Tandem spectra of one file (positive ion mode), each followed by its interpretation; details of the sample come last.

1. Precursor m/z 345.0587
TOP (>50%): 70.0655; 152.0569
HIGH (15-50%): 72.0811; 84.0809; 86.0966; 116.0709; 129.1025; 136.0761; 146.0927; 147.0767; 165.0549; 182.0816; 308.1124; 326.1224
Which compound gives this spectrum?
Low-mass fragments fit 147.0767 C5H11N2O3+, 136.0761 C8H10NO+, 129.1025 C6H13N2O+, 116.0709 C5H10NO2+, 86.0966 C5H12N+, 84.0809 C5H10N+, 72.0811 C4H10N+, 70.0655 C4H8N+. Often a marker: 136.0761 (tyrosine immonium), 86.0966 (leucine or isoleucine immonium), 84.0809 (lysine or pipecolate immonium); isomers are possible. No confident formula. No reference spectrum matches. RT 0.3 min.

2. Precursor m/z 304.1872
TOP (>50%): 86.0965 [C5H12N+]; 157.1337 [C8H17N2O+ (loss of C5H9NO4)]; 187.1445 [C9H19N2O2+ (loss of C4H7NO3)]
HIGH (15-50%): 84.0809 [C5H10N+]; 85.0286 [C4H5O2+]; 101.0598 [C5H9O2+]; 127.0393 [C6H7O3+ (loss of C7H19N3O2)]; 127.0504 [C5H7N2O2+ (loss of C8H19NO3)]; 209.1285 [C11H17N2O2+ (loss of C2H9NO3)]; 215.1392 [C10H19N2O3+ (loss of C3H7NO2)]
MID (4-15%): 70.0655 [C4H8N+]; 72.0811 [C4H10N+]; 74.0604 [C3H8NO+]; 185.1288 [C9H17N2O2+ (loss of C4H9NO3)]
Annotation?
Tentative composition C13H26N3O5+. This scan alone may not settle the call. RT 0.6 min.
Possible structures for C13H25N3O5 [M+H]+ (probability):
0.34 Ser-Val-Val, CC(C)C(NC(=O)C(NC(=O)C(N)CO)C(C)C)C(=O)O
0.66 not listed

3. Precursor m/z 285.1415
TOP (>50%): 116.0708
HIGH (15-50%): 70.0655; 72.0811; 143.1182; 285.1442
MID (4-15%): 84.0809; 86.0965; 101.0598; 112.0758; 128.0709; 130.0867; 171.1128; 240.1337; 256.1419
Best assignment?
Low-mass fragments fit 171.1128 C8H15N2O2+, 143.1182 C7H15N2O+, 130.0867 C6H12NO2+, 128.0709 C6H10NO2+, 116.0708 C5H10NO2+, 112.0758 C6H10NO+, 101.0598 C5H9O2+, 86.0965 C5H12N+, 84.0809 C5H10N+, 72.0811 C4H10N+, 70.0655 C4H8N+. Often a marker: 70.0655 (proline immonium); isomers are possible. No confident formula. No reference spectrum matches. RT 0.6 min.

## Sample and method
Source: Homo sapiens
Instrument: Q Exactive
Study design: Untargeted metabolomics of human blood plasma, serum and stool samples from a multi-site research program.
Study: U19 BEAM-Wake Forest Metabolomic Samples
Tags: Serum, Plasma, Fecal
Accession: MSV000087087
